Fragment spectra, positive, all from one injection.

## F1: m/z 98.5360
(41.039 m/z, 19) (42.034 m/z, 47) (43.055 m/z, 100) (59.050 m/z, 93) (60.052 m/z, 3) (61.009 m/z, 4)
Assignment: Unassigned. Elutes at 25.9 min.

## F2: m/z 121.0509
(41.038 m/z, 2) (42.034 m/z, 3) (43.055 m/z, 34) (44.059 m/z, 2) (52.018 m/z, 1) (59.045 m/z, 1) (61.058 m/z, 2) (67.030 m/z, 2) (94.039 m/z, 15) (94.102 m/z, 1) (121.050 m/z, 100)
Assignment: Ion formula C5H5N4+; adduct and structure open. Elutes at 32.7 min.

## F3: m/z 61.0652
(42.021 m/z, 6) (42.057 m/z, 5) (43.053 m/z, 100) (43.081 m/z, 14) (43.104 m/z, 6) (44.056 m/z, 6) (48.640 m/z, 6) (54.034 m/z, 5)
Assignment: Tentative composition C3H9O+. Confidence 0.54. Elutes at 33.3 min.
Annotated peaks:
- 43.053 C3H7+ (loss of H2O)
Chance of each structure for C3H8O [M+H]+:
- 28% Methoxyethane, CCOC
- 72% something else

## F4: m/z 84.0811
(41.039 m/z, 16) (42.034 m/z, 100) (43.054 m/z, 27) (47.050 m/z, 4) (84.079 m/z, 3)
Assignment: Likely formula C5H9N ([M+H]+, ion C5H10N+). Class: Organonitrogen compounds. Confidence 0.88. Elutes at 33.5 min.
Annotated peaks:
- 41.039 C3H5+ (loss of C2H5N)
- 42.034 C2H4N+ (loss of C3H6)
- 43.054 C3H7+ (loss of C2H3N)
Chance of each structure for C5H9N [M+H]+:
- 16% Isovaleronitrile, CC(C)CC#N
- 84% something else

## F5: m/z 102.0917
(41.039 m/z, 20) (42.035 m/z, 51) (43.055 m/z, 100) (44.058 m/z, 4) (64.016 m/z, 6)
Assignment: Tentative composition C5H12NO+. Confidence 0.87. Elutes at 33.9 min.
Annotated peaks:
- 41.039 C3H5+ (loss of C2H7NO)
- 42.035 C2H4N+ (loss of C3H8O)
- 43.055 C3H7+ (loss of C2H5NO)

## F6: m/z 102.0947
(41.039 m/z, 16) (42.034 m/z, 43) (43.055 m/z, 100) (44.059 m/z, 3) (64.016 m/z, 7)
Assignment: Unknown. Elutes at 34.9 min.

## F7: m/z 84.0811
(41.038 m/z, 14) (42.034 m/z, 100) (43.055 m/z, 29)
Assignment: Likely formula C5H9N ([M+H]+, ion C5H10N+). Class: Organonitrogen compounds. Confidence 0.88. Elutes at 35.0 min.
Annotated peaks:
- 41.038 C3H5+ (loss of C2H5N)
- 42.034 C2H4N+ (loss of C3H6)
- 43.055 C3H7+ (loss of C2H3N)
Chance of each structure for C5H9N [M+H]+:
- 16% Isovaleronitrile, CC(C)CC#N
- 84% something else

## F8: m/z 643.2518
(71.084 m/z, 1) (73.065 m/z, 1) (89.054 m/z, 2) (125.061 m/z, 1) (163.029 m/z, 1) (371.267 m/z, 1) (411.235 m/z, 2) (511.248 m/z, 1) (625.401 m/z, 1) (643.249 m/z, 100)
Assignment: Tentative composition C36H36N4NaO6+. Another ion of the same compound would help confirm this. Elutes at 36.6 min.

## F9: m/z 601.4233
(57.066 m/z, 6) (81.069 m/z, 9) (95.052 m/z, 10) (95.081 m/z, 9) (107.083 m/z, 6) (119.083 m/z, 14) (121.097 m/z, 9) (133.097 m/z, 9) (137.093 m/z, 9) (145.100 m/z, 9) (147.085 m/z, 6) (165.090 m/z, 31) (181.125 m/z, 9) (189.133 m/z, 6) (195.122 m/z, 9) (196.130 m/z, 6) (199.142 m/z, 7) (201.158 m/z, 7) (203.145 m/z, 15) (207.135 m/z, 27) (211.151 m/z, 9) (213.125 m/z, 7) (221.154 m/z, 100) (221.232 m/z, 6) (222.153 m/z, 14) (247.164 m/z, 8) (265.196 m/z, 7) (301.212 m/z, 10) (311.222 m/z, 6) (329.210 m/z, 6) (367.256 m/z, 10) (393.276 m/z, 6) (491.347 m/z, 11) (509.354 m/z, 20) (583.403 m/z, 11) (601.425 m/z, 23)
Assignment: Tentative composition C40H57O4+. This spectrum alone may not be enough to confirm it. Confidence 0.59. Elutes at 37.7 min.
Annotated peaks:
- 81.069 C6H9+
- 145.100 C11H13+
- 165.090 C10H13O2+
- 221.154 C14H21O2+
- 311.222 C18H31O4+
- 329.210 C21H29O3+
- 393.276 C27H37O2+
- 491.347 C33H47O3+
- 601.425 C40H57O4+ (precursor)

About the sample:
Species: Fraxinus excelsior
Acquired on: 6520 Q-TOF LC/MS (Agilent)
Health: low susceptibility to ash dieback (tolerant)
Extract: 80% methanol
Genotype: tree genotype C
Material: leaf
Data set: MetaboLights MTBLS372 - GNPS Metabolomic profiling of Fraxinus excelsior genotypes tolerant or susceptible to ash dieback disease reveals changes in iridoid glycosides
